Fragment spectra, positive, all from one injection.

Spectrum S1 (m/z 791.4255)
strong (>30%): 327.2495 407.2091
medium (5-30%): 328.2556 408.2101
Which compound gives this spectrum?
Best ion formula, uncertain: C34H72NaO14S2+. Retention 5.5 min.

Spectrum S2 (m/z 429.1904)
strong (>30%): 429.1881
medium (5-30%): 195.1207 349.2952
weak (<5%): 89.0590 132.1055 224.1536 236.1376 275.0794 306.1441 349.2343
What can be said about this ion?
Best ion formula, uncertain: C22H30NaO7+. This scan alone may not settle the call. Retention 5.5 min.

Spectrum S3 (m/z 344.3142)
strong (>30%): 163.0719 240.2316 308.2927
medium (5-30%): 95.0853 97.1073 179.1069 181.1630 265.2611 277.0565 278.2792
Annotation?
Assigned ions: 308.2927 C20H38NO+, 240.2316 C15H30NO+, 95.0853 C7H11+. Likely formula C20H41NO3 ([M+H]+, ion C20H42NO3+). Retention 5.5 min.

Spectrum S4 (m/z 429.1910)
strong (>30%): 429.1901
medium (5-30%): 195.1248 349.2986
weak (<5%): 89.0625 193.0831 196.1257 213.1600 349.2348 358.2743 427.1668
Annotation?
Best ion formula, uncertain: C22H30NaO7+. This scan alone may not settle the call. Retention 5.6 min.

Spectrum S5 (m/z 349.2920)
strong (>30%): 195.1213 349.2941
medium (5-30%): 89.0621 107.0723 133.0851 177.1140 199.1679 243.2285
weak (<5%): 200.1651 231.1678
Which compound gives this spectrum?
Likely formula C19H40O5 ([M+H]+, ion C19H41O5+). Class: Organooxygen compounds. This scan alone may not settle the call. Retention 5.6 min.
Chance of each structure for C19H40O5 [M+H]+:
- 2-[2-[2-(2-undecoxyethoxy)ethoxy]ethoxy]ethanol, CCCCCCCCCCCOCCOCCOCCOCCO: 0.47
- 2-[2-[2-[2-(4-methyldecoxy)ethoxy]ethoxy]ethoxy]ethanol, CCCCCCC(C)CCCOCCOCCOCCOCCO: 0.04
- 2-[2-[2-[2-(3-methyldecoxy)ethoxy]ethoxy]ethoxy]ethanol, CCCCCCCC(C)CCOCCOCCOCCOCCO: 0.03
- not listed: 0.46

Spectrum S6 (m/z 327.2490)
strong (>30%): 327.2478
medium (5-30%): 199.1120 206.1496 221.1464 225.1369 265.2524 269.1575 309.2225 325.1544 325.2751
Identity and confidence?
Best ion formula, uncertain: C17H36NaO4+. Another ion of the same compound would help confirm this. Retention 5.6 min.

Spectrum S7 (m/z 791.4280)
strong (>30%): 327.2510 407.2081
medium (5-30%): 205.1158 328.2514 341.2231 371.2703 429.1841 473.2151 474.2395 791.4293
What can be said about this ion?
Best ion formula, uncertain: C34H72NaO14S2+. Another ion of the same compound would help confirm this. Retention 5.6 min.

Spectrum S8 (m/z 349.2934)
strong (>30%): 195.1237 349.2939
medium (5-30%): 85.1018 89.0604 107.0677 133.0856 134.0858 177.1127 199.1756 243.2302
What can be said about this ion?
Peaks explained: 243.2302 C15H31O2+, 195.1237 C8H19O5+, 85.1018 C6H13+. [M+H]+ of C19H40O5; a weak lead is 2-[2-[2-(2-undecoxyethoxy)ethoxy]ethoxy]ethanol, CCCCCCCCCCCOCCOCCOCCOCCO or something close to it. Class: Organooxygen compounds. Retention 5.6 min.
Chance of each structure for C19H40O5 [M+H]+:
- 2-[2-[2-(2-undecoxyethoxy)ethoxy]ethoxy]ethanol, CCCCCCCCCCCOCCOCCOCCOCCO: 0.46
- 2-[2-[2-[2-(4-methyldecoxy)ethoxy]ethoxy]ethoxy]ethanol, CCCCCCC(C)CCCOCCOCCOCCOCCO: 0.04
- 2-[2-[2-[2-(3-methyldecoxy)ethoxy]ethoxy]ethoxy]ethanol, CCCCCCCC(C)CCOCCOCCOCCOCCO: 0.04
- not listed: 0.46

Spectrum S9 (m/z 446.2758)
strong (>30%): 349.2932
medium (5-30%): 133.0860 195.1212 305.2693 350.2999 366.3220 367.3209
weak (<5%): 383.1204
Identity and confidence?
Assigned ions: 349.2932 C19H41O5+, 305.2693 C17H37O4+, 133.0860 C6H13O3+. [M+NH4]+ of C19H40O8S; a weak lead is CCCCCCCCCCCOCCOCCOCCOCCOS(=O)(=O)O or something close to it. Class: Organic sulfuric acids and derivatives. Retention 5.6 min.
Chance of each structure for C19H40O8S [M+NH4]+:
- CCCCCCCCCCCOCCOCCOCCOCCOS(=O)(=O)O: 0.60
- not listed: 0.40

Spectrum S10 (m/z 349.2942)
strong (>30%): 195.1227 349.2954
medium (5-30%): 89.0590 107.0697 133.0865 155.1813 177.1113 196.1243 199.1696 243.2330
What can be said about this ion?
Fragment formulas: 243.2330 C15H31O2+, 195.1227 C8H19O5+, 107.0697 C4H11O3+. [M+H]+ of C19H40O5; a weak lead is 2-[2-[2-(2-undecoxyethoxy)ethoxy]ethoxy]ethanol, CCCCCCCCCCCOCCOCCOCCOCCO or something close to it. Class: Organooxygen compounds. Retention 5.7 min.
Chance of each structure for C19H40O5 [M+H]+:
- 2-[2-[2-(2-undecoxyethoxy)ethoxy]ethoxy]ethanol, CCCCCCCCCCCOCCOCCOCCOCCO: 0.47
- 2-[2-[2-[2-(4-methyldecoxy)ethoxy]ethoxy]ethoxy]ethanol, CCCCCCC(C)CCCOCCOCCOCCOCCO: 0.04
- 2-[2-[2-[2-(3-methyldecoxy)ethoxy]ethoxy]ethoxy]ethanol, CCCCCCCC(C)CCOCCOCCOCCOCCO: 0.04
- not listed: 0.45

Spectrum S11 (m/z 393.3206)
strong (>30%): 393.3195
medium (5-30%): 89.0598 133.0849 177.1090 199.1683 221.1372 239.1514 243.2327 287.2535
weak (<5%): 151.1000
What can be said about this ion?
Main product ions: 243.2327 C15H31O2+, 199.1683 C12H23O2+. Best ion formula, uncertain: C21H45O6+. Retention 5.7 min.

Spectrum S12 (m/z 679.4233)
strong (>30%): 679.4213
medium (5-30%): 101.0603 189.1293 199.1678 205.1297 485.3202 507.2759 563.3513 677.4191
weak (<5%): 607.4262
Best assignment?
Best ion formula, uncertain: C32H64NaO13+. Another ion of the same compound would help confirm this. Retention 5.7 min.

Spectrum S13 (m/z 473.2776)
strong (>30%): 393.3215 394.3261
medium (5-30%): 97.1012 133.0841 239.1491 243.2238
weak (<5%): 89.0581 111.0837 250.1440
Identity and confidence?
Best ion formula, uncertain: C21H45O9S+. Another ion of the same compound would help confirm this. Retention 5.8 min.

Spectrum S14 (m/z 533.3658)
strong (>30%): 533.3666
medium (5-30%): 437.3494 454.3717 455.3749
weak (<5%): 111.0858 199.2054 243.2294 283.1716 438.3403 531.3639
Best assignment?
Peaks explained: 437.3494 C23H49O7+, 199.2054 C13H27O+. Best ion formula, uncertain: C26H54NaO9+. Retention 5.8 min.

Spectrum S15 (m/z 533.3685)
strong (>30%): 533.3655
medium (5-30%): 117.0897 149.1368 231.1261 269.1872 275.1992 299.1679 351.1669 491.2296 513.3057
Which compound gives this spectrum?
Best ion formula, uncertain: C26H54NaO9+. Another ion of the same compound would help confirm this. Retention 5.9 min.

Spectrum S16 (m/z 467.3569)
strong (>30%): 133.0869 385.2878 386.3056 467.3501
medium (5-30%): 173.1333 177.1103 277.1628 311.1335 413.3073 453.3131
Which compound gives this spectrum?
Fragments with one fitting formula: 173.1333 C13H17+. Retention 5.9 min.

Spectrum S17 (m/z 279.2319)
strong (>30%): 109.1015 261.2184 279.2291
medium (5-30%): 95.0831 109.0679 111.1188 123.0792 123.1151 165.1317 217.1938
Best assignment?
Assigned ions: 217.1938 C16H25+, 123.0792 C8H11O+, 109.1015 C8H13+. The ion is C18H31O2+. Retention 5.9 min.

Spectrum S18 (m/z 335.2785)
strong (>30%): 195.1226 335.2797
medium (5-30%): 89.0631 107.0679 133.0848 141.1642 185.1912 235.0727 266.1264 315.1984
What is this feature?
Likely formula C18H38O5 ([M+H]+, ion C18H39O5+). Class: Organooxygen compounds. This scan alone may not settle the call. Retention 5.9 min.
Chance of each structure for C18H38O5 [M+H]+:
- 2-[2-[2-(2-decoxyethoxy)ethoxy]ethoxy]ethanol, CCCCCCCCCCOCCOCCOCCOCCO: 0.30
- 2-[2-[2-[2-(2-methylnonoxy)ethoxy]ethoxy]ethoxy]ethanol, CCCCCCCC(C)COCCOCCOCCOCCO: 0.05
- 2-[2-[2-[2-(4-methylnonoxy)ethoxy]ethoxy]ethoxy]ethanol, CCCCCC(C)CCCOCCOCCOCCOCCO: 0.03
- 2-[2-[2-[2-(3-methylnonoxy)ethoxy]ethoxy]ethoxy]ethanol, CCCCCCC(C)CCOCCOCCOCCOCCO: 0.03
- 2-[2-[2-(2-decan-5-yloxyethoxy)ethoxy]ethoxy]ethanol, CCCCCC(CCCC)OCCOCCOCCOCCO: 0.03
- not listed: 0.56

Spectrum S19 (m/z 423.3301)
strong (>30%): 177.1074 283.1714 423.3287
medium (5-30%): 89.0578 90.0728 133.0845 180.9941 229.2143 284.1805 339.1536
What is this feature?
Best ion formula, uncertain: C22H47O7+. Some main peaks are unassigned, so the spectrum may be mixed. Retention 5.9 min.

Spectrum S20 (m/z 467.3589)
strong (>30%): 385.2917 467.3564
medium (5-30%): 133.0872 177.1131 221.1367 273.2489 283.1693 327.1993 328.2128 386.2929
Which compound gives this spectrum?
Likely formula C24H50O8 ([M+H]+, ion C24H51O8+). This scan alone may not settle the call. Retention 5.9 min.
Chance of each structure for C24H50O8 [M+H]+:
- CCCCCCCCCCOCCOCCOCCOCCOCCOCCOCCO: 0.15
- OCCOCCOCCOCCCCCCCCCCCCOCCOCCOCCO: 0.04
- CCCCCCCCCCC(O)COCCOCCOCCOCCOCCOCCO: 0.04
- CC(C)CCCCCCCOCCOCCOCCOCCOCCOCCOCCO: 0.03
- OCCCCCCCCCCCCOCCOCCOCCOCCOCCOCCO: 0.03
- not listed: 0.71

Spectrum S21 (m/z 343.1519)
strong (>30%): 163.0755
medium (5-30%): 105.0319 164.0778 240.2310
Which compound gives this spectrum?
[M+H]+ of C20H22O5; a weak lead is Di(propylene glycol) dibenzoate, CC(COCC(C)OC(=O)c1ccccc1)OC(=O)c1ccccc1 or something close to it. This scan alone may not settle the call. Retention 6.0 min.
Chance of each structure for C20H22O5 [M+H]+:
- Di(propylene glycol) dibenzoate, CC(COCC(C)OC(=O)c1ccccc1)OC(=O)c1ccccc1: 0.35
- not listed: 0.65

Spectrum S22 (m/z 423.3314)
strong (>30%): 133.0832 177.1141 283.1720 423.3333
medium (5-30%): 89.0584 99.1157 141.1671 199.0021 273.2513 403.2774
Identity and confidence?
Fragments: 99.1157 C7H15+, 89.0584 C4H9O2+. Likely formula C22H46O7 ([M+H]+, ion C22H47O7+). Some main peaks are unassigned, so the spectrum may be mixed. Retention 6.0 min.

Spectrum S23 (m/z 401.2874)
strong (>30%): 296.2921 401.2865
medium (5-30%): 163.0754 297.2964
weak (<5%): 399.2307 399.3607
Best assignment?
Best ion formula, uncertain: C20H42NaO6+. Another ion of the same compound would help confirm this. Retention 6.0 min.

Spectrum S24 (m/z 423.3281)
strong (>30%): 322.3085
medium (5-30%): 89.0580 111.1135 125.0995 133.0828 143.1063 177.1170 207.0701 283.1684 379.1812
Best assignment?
Best ion formula, uncertain: C22H47O7+. This scan alone may not settle the call. Retention 6.0 min.

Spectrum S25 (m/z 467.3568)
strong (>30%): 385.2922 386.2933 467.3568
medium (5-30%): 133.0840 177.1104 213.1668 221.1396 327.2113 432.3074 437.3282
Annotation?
Best ion formula, uncertain: C24H51O8+. This scan alone may not settle the call. Retention 6.0 min.

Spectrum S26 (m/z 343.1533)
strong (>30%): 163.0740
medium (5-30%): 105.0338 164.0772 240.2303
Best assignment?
[M+H]+ of C20H22O5; probably Di(propylene glycol) dibenzoate, CC(COCC(C)OC(=O)c1ccccc1)OC(=O)c1ccccc1 or a near isomer. This scan alone may not settle the call. Retention 6.0 min.
Chance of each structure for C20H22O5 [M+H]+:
- Di(propylene glycol) dibenzoate, CC(COCC(C)OC(=O)c1ccccc1)OC(=O)c1ccccc1: 0.38
- not listed: 0.62

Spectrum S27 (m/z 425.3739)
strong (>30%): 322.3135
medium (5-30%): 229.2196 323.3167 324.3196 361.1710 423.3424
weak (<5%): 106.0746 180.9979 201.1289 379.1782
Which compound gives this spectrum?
The ion is C25H49N2O3+. This scan alone may not settle the call. Retention 6.0 min.

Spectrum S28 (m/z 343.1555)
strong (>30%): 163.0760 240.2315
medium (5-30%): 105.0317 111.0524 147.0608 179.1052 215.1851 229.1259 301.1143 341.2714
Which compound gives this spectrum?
Tentatively Di(propylene glycol) dibenzoate, CC(COCC(C)OC(=O)c1ccccc1)OC(=O)c1ccccc1 (C20H22O5, [M+H]+). Some main peaks are unassigned, so the spectrum may be mixed. Retention 6.0 min.

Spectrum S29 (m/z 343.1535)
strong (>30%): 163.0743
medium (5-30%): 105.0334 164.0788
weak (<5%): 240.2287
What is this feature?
Assigned ions: 163.0743 C10H11O2+, 105.0334 C7H5O+. Tentatively Di(propylene glycol) dibenzoate, CC(COCC(C)OC(=O)c1ccccc1)OC(=O)c1ccccc1 (C20H22O5, [M+H]+). Class: Benzene and substituted derivatives. Retention 6.1 min.
Chance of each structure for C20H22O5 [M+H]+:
- Di(propylene glycol) dibenzoate, CC(COCC(C)OC(=O)c1ccccc1)OC(=O)c1ccccc1: 0.61
- 2-(2-benzoyloxypropoxy)propyl benzoate, CC(COC(=O)c1ccccc1)OCC(C)OC(=O)c1ccccc1: 0.11
- 3-(3-benzoyloxypropoxy)propyl benzoate, O=C(OCCCOCCCOC(=O)c1ccccc1)c1ccccc1: 0.10
- 2-(1-benzoyloxypropan-2-yloxy)propyl benzoate, CC(COC(=O)c1ccccc1)OC(C)COC(=O)c1ccccc1: 0.09
- not listed: 0.09

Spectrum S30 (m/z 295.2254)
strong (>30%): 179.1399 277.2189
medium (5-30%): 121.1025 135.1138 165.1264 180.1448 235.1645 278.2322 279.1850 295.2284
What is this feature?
The ion is C18H31O3+. Retention 6.1 min.

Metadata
Sample origin: Homo sapiens
Mass spectrometer: maXis
Preparation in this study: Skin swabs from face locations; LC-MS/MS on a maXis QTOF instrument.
Time: day 1, 0 hours after first use
Treatment: Colgate facial cleanser
Material: facial skin swab
Data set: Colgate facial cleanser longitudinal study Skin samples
